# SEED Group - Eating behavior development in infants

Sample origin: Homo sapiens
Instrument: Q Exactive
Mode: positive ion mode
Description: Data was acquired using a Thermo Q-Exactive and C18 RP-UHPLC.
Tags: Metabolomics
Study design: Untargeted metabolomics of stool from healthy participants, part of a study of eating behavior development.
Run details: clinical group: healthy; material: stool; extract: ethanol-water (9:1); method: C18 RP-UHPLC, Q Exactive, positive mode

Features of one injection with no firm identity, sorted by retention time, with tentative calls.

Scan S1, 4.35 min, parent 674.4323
67.055 4 C5H7+
73.029 5 C3H5O2+
87.044 3
89.060 21 C4H9O2+
109.101 7 C8H13+
133.086 11
199.133 100 C11H19O3+
200.136 5
Assignment: Ion C31H64NO14+, likely [M+NH4]+ of C31H60O14; structure open. Estimated probability 0.76.

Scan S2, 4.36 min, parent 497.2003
73.029 19 C3H5O2+
80.055 6
87.044 16 C4H7O2+
89.060 47 C4H9O2+
91.054 14 C7H7+
93.070 7 C7H9+
95.049 40 C6H7O+
105.070 13 C8H9+
117.070 80 C9H9+
129.070 11 C10H9+
131.085 19 C10H11+
133.086 25
133.101 25
157.101 17 C12H13+
175.112 38 C12H15O+
215.128 6 C11H19O4+
257.114 15 C14H18NaO3+
317.136 27 C16H22NaO5+
377.157 52 C18H26NaO7+
437.178 74 C20H30NaO9+
438.180 10
497.198 100 C22H34NaO11+ precursor
Assignment: Ion C22H34NaO11+, likely [M+Na]+ of C22H34O11; structure open. Estimated probability 0.79.

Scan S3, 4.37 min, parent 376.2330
67.054 15 C5H7+
69.070 15 C5H9+
79.054 20 C6H7+
81.070 27 C6H9+
85.065 19 C5H9O+
89.059 22 C4H9O2+
91.054 20 C7H7+
93.070 54 C7H9+
95.085 16 C7H11+
105.070 20 C8H9+
107.085 17 C8H11+
119.085 43 C9H11+
121.101 22 C9H13+
133.086 15
133.101 100
151.112 21 C10H15O+
161.096 44 C11H13O+
161.132 53 C12H17+
179.106 22 C11H15O2+
179.143 18 C12H19O+
227.201 86 C14H27O2+
279.157 17
Assignment: Ion C18H34NO7+, likely [M+NH4]+ of C18H30O7; structure open. Estimated probability 0.89.

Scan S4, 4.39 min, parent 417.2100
73.029 19 C3H5O2+
81.070 9 C6H9+
89.060 50 C4H9O2+
93.070 5 C7H9+
95.085 10 C7H11+
107.086 10 C8H11+
109.101 5 C8H13+
117.070 5 C9H9+
121.065 5 C8H9O+
133.086 32
133.102 5
172.943 11
177.113 5 C8H17O4+
190.954 8
255.128 5
275.111 15 C10H20NaO7+
313.198 45 C15H30NaO5+
319.136 25 C12H24NaO8+
347.861 7
359.205 9
371.240 100
372.244 9
Assignment: Best ion formula, uncertain: C18H34NaO9+. A better scan would help confirm this. Estimated probability 0.86.

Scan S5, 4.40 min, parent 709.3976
67.054 3 C5H7+
73.029 5 C3H5O2+
73.065 4 C4H9O+
79.054 4 C6H7+
81.034 4 C5H5O+
83.049 3 C5H7O+
87.044 22 C4H7O2+
89.060 59 C4H9O2+
93.070 5 C7H9+
95.049 3 C6H7O+
105.070 4 C8H9+
107.086 3 C8H11+
123.080 3 C8H11O+
131.086 4 C10H11+
133.086 35
177.112 10 C8H17O4+
180.102 10
417.877 3
447.344 3 C26H48NaO4+
604.760 3
648.536 3
709.398 100 C32H62NaO15+ precursor
Assignment: Ion C32H62NaO15+, likely [M+Na]+ of C32H62O15; structure open. A better scan would help confirm this. Estimated probability 0.72.
Structure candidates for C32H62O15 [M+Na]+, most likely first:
CCCCCCCC(=O)OCCOCCOCCOCCOCCOCCOCCOCCOCCOCCOCCOCC(=O)O, p=15%
CCCCC(CC)C(=O)OCCOCCOCCOCCOCCOCCOCCOCCOCCOCCOCCOCC(=O)O, p=11%
none of these, p=74%

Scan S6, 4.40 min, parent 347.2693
67.055 5 C5H7+
69.070 4 C5H9+
71.049 3
79.054 4 C6H7+
81.070 6 C6H9+
85.065 5 C5H9O+
93.070 37 C7H9+
95.049 9 C6H7O+
107.086 11 C8H11+
109.101 11 C8H13+
114.091 9 C6H12NO+
123.117 3 C9H15+
133.101 14
151.112 78 C10H15O+
173.117 3
211.133 20
234.185 6 C15H24NO+
288.232 6 C19H30NO+
347.270 100 C21H35N2O2+ precursor
Assignment: Best ion formula, uncertain: C21H35N2O2+. Estimated probability 0.65.

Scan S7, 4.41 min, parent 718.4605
67.055 6 C5H7+
73.029 5 C3H5O2+
87.044 4
89.060 25 C4H9O2+
109.101 7 C8H13+
133.086 14
177.112 3
199.133 100 C11H19O3+
200.136 5
229.143 6 C12H21O4+
Assignment: Ion C33H68NO15+, likely [M+NH4]+ of C33H64O15; structure open. Estimated probability 0.74.

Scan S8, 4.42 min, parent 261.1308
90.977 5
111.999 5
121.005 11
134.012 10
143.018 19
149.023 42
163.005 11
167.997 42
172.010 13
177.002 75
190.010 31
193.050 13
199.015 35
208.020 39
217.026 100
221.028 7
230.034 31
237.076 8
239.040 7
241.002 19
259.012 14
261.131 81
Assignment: Ion formula C10H22NaO6+; adduct and structure open. Another ion of the same compound would help confirm this. Much of the strong signal is not assigned to this ion.

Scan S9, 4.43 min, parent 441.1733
71.049 49 C4H7O+
79.054 8 C6H7+
81.070 9 C6H9+
89.060 28 C4H9O2+
91.054 100 C7H7+
93.070 12 C7H9+
95.086 15 C7H11+
105.070 8 C8H9+
107.085 10 C8H11+
119.086 94 C9H11+
133.086 11
133.101 11
135.117 9 C10H15+
161.133 8 C12H17+
179.143 7 C12H19O+
261.146 11 C14H22NaO3+
321.130 16 C15H22NaO6+
321.167 21 C16H26NaO5+
380.175 11
381.151 45 C17H26NaO8+
381.189 37
441.171 58 C19H30NaO10+ precursor
Assignment: Best ion formula, uncertain: C19H30NaO10+. The call may need more than this one scan. Estimated probability 0.53.

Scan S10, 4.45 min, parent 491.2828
73.029 5 C3H5O2+
79.054 2 C6H7+
81.070 3 C6H9+
87.044 5 C4H7O2+
89.060 18 C4H9O2+
91.054 3 C7H7+
95.049 7 C6H7O+
105.070 3 C8H9+
117.070 11 C9H9+
131.086 6 C10H11+
133.086 6
133.101 7
157.101 4 C12H13+
173.096 3 C12H13O+
175.112 14 C12H15O+
177.113 3 C8H17O4+
235.133 15 C14H19O3+
295.153 3
311.098 5
329.109 5
411.235 3
491.283 100 C22H44NaO10+ precursor
Assignment: Ion C22H44NaO10+, likely [M+Na]+ of C22H44O10; structure open. Another ion of the same compound would help confirm this. Estimated probability 0.80.

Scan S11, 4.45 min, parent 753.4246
73.029 9 C3H5O2+
73.065 8 C4H9O+
79.054 12 C6H7+
81.034 12 C5H5O+
81.070 11 C6H9+
87.044 39 C4H7O2+
89.060 100 C4H9O2+
91.054 14 C7H7+
93.070 12 C7H9+
95.085 9 C7H11+
97.065 7 C6H9O+
105.070 9 C8H9+
109.102 7 C8H13+
117.070 9 C9H9+
131.070 7 C6H11O3+
131.086 13 C10H11+
133.086 41
147.116 8 C11H15+
177.112 14 C8H17O4+
368.035 7
447.122 7
753.430 14 C34H66NaO16+ precursor
Assignment: Ion C34H66NaO16+, likely [M+Na]+ of C34H66O16; structure open. Another ion of the same compound would help confirm this. Estimated probability 0.87.

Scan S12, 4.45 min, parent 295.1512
71.049 18 C4H7O+
81.070 2 C6H9+
83.086 2 C6H11+
93.070 4 C7H9+
95.086 12 C7H11+
107.086 5 C8H11+
109.101 2 C8H13+
133.101 2
135.117 16 C10H15+
153.127 23 C10H17O+
175.111 8 C12H15O+
213.149 2 C12H21O3+
235.131 52 C12H20NaO3+
236.135 4
273.101 2
295.151 100 C14H24NaO5+ precursor
Assignment: Ion C14H24NaO5+, likely [M+Na]+ of C14H24O5; structure open. A better scan would help confirm this. Estimated probability 0.86.

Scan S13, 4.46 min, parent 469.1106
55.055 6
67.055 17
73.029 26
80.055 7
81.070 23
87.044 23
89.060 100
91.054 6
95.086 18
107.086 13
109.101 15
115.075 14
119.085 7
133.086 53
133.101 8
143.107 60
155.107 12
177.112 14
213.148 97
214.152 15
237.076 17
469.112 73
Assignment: Low-mass fragments fit 155.107 C9H15O2+, 143.107 C8H15O2+, 119.085 C9H11+, 115.075 C6H11O2+, 109.101 C8H13+, 107.086 C8H11+, 95.086 C7H11+, 91.054 C7H7+, 89.060 C4H9O2+, 87.044 C4H7O2+, 81.070 C6H9+, 73.029 C3H5O2+, 67.055 C5H7+, 55.055 C4H7+. Often a marker: 89.060 (polyethylene glycol unit); isomers are possible. Formula candidates: C17H26O13P+ (score 0.39, explains 93%); C24H21O10+ (score 0.17, explains 93%); C22H22NaO10+ (score 0.16, explains 93%).

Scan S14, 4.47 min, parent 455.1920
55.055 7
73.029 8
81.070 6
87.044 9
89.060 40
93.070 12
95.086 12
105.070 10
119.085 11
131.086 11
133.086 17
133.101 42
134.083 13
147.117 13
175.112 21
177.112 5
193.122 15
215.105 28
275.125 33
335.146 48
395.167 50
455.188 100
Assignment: Neutral losses: C12H20O10 to 131.086. Low-mass fragments fit 147.117 C11H15+, 131.086 C10H11+, 119.085 C9H11+, 105.070 C8H9+, 95.086 C7H11+, 93.070 C7H9+, 89.060 C4H9O2+, 87.044 C4H7O2+, 81.070 C6H9+, 73.029 C3H5O2+, 55.055 C4H7+. Often a marker: 89.060 (polyethylene glycol unit); isomers are possible.

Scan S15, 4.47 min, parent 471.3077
55.055 4 C4H7+
67.055 6 C5H7+
73.029 11 C3H5O2+
81.070 6 C6H9+
87.044 14 C4H7O2+
89.060 46
95.085 7 C7H11+
105.070 5 C8H9+
107.085 6 C8H11+
109.101 6 C8H13+
119.086 2 C9H11+
131.070 3 C6H11O3+
133.086 23
133.101 5
143.107 4 C8H15O2+
171.138 9 C10H19O2+
177.112 8
202.107 6
329.109 4
371.218 4 C21H32NaO4+
403.110 10
471.309 100 C27H44NaO5+ precursor
Assignment: Ion C27H44NaO5+, likely [M+Na]+ of C27H44O5; structure open. Another ion of the same compound would help confirm this. Estimated probability 0.81.

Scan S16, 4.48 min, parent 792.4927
67.055 5 C5H7+
73.029 7 C3H5O2+
79.054 16 C6H7+
81.034 16 C5H5O+
81.070 8 C6H9+
83.049 7 C5H7O+
87.044 30 C4H7O2+
89.060 96 C4H9O2+
93.070 14 C7H9+
95.086 12 C7H11+
105.071 11 C8H9+
107.086 7 C8H11+
121.101 5 C9H13+
131.071 7 C6H11O3+
131.086 7 C10H11+
133.086 56
177.112 18 C8H17O4+
199.133 6 C11H19O3+
229.143 100 C12H21O4+
273.169 22 C14H25O5+
317.197 15 C16H29O6+
447.350 5
Assignment: Ion C36H74NO17+, likely [M+NH4]+ of C36H70O17; structure open. Estimated probability 0.82.
Structure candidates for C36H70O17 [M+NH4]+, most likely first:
O=C(O)CCCCCCCCC(=O)OCCOCCOCCOCCOCCOCCOCCOCCOCCOCCOCCOCCOCCO (in silico), p=10%
none of these, p=90%

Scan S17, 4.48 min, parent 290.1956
57.034 3
67.055 5 C5H7+
69.070 3
71.049 73 C4H7O+
81.070 7 C6H9+
83.086 10 C6H11+
93.070 14 C7H9+
95.086 64 C7H11+
97.065 5 C6H9O+
107.086 20 C8H11+
109.101 10 C8H13+
135.117 63 C10H15+
136.120 3
153.127 100 C10H17O+
154.131 5
213.148 22 C12H21O3+
Assignment: Ion C14H28NO5+, likely [M+NH4]+ of C14H24O5; structure open. Estimated probability 0.83.

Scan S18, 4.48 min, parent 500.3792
57.034 7 C3H5O+
59.050 100 C3H7O+
89.060 4 C4H9O2+ (piece *COC(C)CO)
115.075 3
117.091 38 C6H13O2+
143.107 26 C8H15O2+
175.133 14 C9H19O3+
233.175 4
Assignment: [M+NH4]+ of C24H50O9, probably PPG (8), CC(O)COC(C)COC(C)COC(C)COC(C)COC(C)COC(C)COC(C)CO. Likely class: Organooxygen compounds. Estimated probability 0.71.
Structure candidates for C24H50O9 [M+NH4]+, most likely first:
PPG (8), CC(O)COC(C)COC(C)COC(C)COC(C)COC(C)COC(C)COC(C)CO, p=71%
CC(O)COC(C)COC(C)COC(C)COCC(C)OCC(C)OCC(C)OCC(C)O, p=6%
none of these, p=23%

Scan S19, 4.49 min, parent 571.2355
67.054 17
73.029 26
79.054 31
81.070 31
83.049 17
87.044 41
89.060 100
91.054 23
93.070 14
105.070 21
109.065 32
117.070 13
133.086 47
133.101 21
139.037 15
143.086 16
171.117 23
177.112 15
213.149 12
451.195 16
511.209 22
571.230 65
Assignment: Low-mass fragments fit 171.117 C13H15+, 143.086 C11H11+, 117.070 C9H9+, 105.070 C8H9+, 93.070 C7H9+, 91.054 C7H7+, 89.060 C4H9O2+, 87.044 C4H7O2+, 83.049 C5H7O+, 81.070 C6H9+, 79.054 C6H7+, 73.029 C3H5O2+, 67.054 C5H7+. Often a marker: 91.054 (benzyl or tropylium), 89.060 (polyethylene glycol unit); isomers are possible. Formula candidates: C25H40NaO13+ (score 0.49, explains 95%); C31H39O8S+ (score 0.25, explains 91%); C27H39O13+ (score 0.14, explains 91%).

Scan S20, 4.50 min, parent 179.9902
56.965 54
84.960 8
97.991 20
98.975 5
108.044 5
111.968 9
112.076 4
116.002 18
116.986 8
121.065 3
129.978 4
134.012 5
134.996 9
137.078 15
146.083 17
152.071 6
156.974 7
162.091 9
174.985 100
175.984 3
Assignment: Probably not a sample metabolite as such: calcium adduct ion, CaC5H6N3S+. Estimated probability 0.62.

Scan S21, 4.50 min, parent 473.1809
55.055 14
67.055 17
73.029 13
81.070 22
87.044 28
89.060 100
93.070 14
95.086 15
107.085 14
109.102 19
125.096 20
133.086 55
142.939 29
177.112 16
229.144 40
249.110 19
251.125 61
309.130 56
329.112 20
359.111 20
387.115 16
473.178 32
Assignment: Low-mass fragments fit 109.102 C8H13+, 107.085 C8H11+, 95.086 C7H11+, 93.070 C7H9+, 89.060 C4H9O2+, 87.044 C4H7O2+, 81.070 C6H9+, 73.029 C3H5O2+, 67.055 C5H7+, 55.055 C4H7+. Often a marker: 89.060 (polyethylene glycol unit); isomers are possible.

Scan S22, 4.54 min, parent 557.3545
58.042 5
67.016 5
67.055 7 C5H7+
73.029 23 C3H5O2+
73.065 8 C4H9O+
80.055 14
81.070 9 C6H9+
87.044 21 C4H7O2+
89.023 7 C3H5O3+
89.060 100 C4H9O2+
102.068 11
115.075 5 C6H11O2+
123.117 9 C9H15+
129.091 9 C7H13O2+
133.086 53
143.107 33 C8H15O2+
144.077 5
146.094 6
177.112 17 C8H17O4+
213.149 63 C12H21O3+
214.152 15
237.075 7 C12H13O5+
Assignment: Best ion formula, uncertain: C26H53O12+. A better scan would help confirm this. Estimated probability 0.73.
Structure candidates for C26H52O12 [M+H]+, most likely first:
CCCCCC(=O)OCCOCCOCCOCCOCCOCCOCCOCCOCCOCCO, p=46%
none of these, p=54%
